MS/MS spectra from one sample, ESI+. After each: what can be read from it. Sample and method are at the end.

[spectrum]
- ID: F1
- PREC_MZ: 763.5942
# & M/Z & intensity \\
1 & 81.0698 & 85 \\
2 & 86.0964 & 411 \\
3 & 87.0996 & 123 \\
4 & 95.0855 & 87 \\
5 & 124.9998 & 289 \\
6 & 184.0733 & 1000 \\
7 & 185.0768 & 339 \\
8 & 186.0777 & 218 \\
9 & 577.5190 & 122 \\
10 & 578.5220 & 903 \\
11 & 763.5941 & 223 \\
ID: Fragments with one fitting formula: 95.0855 C7H11+, 86.0964 C5H12N+, 81.0698 C6H9+.

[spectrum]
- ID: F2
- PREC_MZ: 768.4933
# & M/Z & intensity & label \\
1 & 86.0964 & 78 & C5H12N+ \\
2 & 162.9556 & 90 & C2H5KO4P+ \\
3 & 709.4205 & 280 & C37H67KO8P+ loss of C3H9N \\
4 & 768.4927 & 1000 & C40H76KNO8P+ precursor \\
ID: C40H76KNO8P+; most likely C40H76NO8P as [M+K]+. No structure assigned. Class: Glycerophospholipids. Another ion of the same compound would help confirm this. Estimated probability 0.70.

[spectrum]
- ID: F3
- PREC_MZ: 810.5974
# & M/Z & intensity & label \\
1 & 712.4883 & 198 & C37H72NNaO8P+ loss of C7H14 \\
2 & 713.4918 & 81 &  \\
3 & 738.5038 & 1000 & C39H74NNaO8P+ loss of C5H12 \\
4 & 739.5073 & 439 &  \\
5 & 740.5117 & 109 &  \\
6 & 741.5193 & 34 &  \\
7 & 752.5193 & 861 & C40H76NNaO8P+ loss of C4H10 \\
8 & 753.5231 & 406 &  \\
9 & 810.5975 & 667 & C44H86NNaO8P+ precursor \\
ID: Likely the lipid PC 36:1 (C44H86NO8P, [M+Na]+). Another ion of the same compound would help confirm this. Estimated probability 0.89.

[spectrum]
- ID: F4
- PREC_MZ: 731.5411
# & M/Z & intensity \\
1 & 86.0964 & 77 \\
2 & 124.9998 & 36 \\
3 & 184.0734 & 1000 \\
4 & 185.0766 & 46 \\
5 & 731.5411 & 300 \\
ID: The ion is C40H77NO8P+. The selected precursor is its M+1 isotope peak. Estimated probability 0.98.

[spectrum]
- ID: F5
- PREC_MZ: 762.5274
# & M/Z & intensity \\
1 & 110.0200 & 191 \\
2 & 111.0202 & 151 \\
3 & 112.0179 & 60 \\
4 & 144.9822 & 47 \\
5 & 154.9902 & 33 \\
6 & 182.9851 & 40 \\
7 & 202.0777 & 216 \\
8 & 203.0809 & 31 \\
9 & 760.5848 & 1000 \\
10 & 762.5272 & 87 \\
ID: The ion is C40H77NO10P+. A better scan would help confirm this.

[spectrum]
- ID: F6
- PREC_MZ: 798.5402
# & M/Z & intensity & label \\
1 & 86.0965 & 434 & C5H12N+ \\
2 & 162.9559 & 315 & C2H5KO4P+ \\
3 & 739.4672 & 1000 & C39H73KO8P+ loss of C3H9N \\
4 & 798.5387 & 935 & C42H82KNO8P+ precursor \\
ID: A weak lead: PC 34:1, C42H82NO8P, [M+K]+. Estimated probability 0.57.

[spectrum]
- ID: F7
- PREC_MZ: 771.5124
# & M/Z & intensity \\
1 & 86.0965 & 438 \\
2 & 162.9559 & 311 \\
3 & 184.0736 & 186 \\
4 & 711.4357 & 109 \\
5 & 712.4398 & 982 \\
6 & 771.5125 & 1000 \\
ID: Losses from the precursor: C3H9N to 712.4398. Fragments with one fitting formula: 86.0965 C5H12N+.

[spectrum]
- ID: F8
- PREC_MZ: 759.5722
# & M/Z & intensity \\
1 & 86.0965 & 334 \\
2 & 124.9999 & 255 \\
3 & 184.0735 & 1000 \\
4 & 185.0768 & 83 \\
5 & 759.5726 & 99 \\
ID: [M+H]+ of PC 34:2, C42H80NO8P. The selected precursor is its M+1 isotope peak. Estimated probability 0.92.

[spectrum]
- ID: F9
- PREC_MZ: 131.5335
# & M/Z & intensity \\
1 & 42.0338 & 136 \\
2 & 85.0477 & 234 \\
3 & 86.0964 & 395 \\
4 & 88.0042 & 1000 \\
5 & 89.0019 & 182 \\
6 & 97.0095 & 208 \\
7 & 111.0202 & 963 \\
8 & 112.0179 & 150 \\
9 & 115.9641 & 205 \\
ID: Unknown.

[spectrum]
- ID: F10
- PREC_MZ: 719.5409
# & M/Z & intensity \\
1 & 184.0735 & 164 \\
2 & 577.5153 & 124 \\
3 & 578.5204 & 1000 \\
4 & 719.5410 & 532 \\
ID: The ion is C39H77NO8P+. Class: Glycerophospholipids. The selected precursor is its M+1 isotope peak. Estimated probability 0.95.

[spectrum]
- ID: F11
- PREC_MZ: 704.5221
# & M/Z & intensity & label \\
1 & 86.0964 & 82 & C5H12N+ \\
2 & 184.0734 & 1000 & C5H15NO4P+ \\
3 & 704.5221 & 725 & C38H75NO8P+ precursor \\
ID: The ion is C38H75NO8P+. Class: Glycerophospholipids. Estimated probability 0.98.

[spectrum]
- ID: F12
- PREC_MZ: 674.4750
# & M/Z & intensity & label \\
1 & 86.0964 & 77 & C5H12N+ \\
2 & 184.0734 & 1000 & C5H15NO4P+ \\
3 & 674.4767 & 614 & C36H69NO8P+ precursor \\
ID: [M+H]+ of PC 28:2, C36H68NO8P. Estimated probability 0.93.

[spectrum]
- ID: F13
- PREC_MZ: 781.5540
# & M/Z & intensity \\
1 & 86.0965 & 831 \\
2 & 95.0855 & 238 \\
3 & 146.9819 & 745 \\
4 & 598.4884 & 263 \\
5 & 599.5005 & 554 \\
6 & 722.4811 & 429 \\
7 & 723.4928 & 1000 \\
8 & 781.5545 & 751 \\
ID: Losses from the precursor: C3H9N to 722.4811. Fragments with one fitting formula: 95.0855 C7H11+, 86.0965 C5H12N+. Often a marker: 86.0965 (leucine or isoleucine immonium); isomers are possible.

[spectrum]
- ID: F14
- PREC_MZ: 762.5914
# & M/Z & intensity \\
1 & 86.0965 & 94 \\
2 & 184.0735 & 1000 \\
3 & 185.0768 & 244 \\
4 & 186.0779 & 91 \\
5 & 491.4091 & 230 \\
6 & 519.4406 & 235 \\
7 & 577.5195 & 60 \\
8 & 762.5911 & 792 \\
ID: Likely the lipid PC 34:1 (C42H82NO8P, [M+H]+). The selected precursor is its M+2 isotope peak. Estimated probability 0.84.

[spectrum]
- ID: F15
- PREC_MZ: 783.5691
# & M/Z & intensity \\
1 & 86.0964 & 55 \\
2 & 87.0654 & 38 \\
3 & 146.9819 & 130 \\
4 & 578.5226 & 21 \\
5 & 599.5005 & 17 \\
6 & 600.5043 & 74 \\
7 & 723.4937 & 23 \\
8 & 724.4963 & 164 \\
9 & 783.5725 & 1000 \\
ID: Best ion formula, uncertain: C42H82NNaO8P+. Class: Glycerophospholipids. The selected precursor is its M+1 isotope peak. Estimated probability 0.84.

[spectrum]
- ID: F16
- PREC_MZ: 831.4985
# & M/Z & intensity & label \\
1 & 283.0192 & 1000 & C6H13NaO9P+ \\
2 & 549.4873 & 188 & C35H65O4+ \\
3 & 831.4985 & 606 & C41H77NaO13P+ precursor \\
ID: C41H77NaO13P+; most likely C41H77O13P as [M+Na]+. No structure assigned. Class: Glycerophospholipids. Estimated probability 0.99.

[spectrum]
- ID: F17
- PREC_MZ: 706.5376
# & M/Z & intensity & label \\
1 & 86.0964 & 69 & C5H12N+ \\
2 & 184.0733 & 1000 & C5H15NO4P+ \\
3 & 706.5374 & 709 & C38H77NO8P+ precursor \\
ID: [M+H]+ of PC 30:0, C38H76NO8P. Estimated probability 0.92.

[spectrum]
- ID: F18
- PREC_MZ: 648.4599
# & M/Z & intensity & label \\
1 & 86.0964 & 361 & C5H12N+ \\
2 & 124.9998 & 234 & C2H6O4P+ \\
3 & 184.0734 & 1000 & C5H15NO4P+ \\
ID: [M+H]+ of PC 26:1, C34H66NO8P. Estimated probability 0.97.

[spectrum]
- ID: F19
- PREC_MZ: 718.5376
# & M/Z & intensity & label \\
1 & 81.0447 & 101 &  \\
2 & 109.0223 & 45 &  \\
3 & 110.0200 & 656 &  \\
4 & 111.0202 & 301 & C2H8O3P+ \\
5 & 112.0179 & 129 &  \\
6 & 113.9636 & 51 &  \\
7 & 139.9879 & 31 &  \\
8 & 141.9586 & 44 &  \\
9 & 144.9822 & 116 &  \\
10 & 146.9803 & 52 &  \\
11 & 154.9902 & 114 & C6H4O3P+ \\
12 & 171.1492 & 32 &  \\
13 & 182.9851 & 129 & C7H4O4P+ \\
14 & 184.9855 & 45 & C3H6O7P+ \\
15 & 202.0777 & 1000 &  \\
16 & 203.0809 & 138 &  \\
17 & 223.9884 & 34 &  \\
18 & 393.7399 & 77 &  \\
19 & 406.7478 & 37 &  \\
20 & 634.4442 & 45 & C33H65NO8P+ loss of C6H12 \\
21 & 690.5060 & 95 & C37H73NO8P+ loss of C2H4 \\
22 & 691.5093 & 48 &  \\
23 & 706.5380 & 52 &  \\
24 & 716.5223 & 316 &  \\
25 & 718.5376 & 584 & C39H77NO8P+ precursor \\
ID: C39H77NO8P+; most likely C39H76NO8P as [M+H]+. No structure assigned. Class: Glycerophospholipids. A better scan would help confirm this. Estimated probability 0.76.
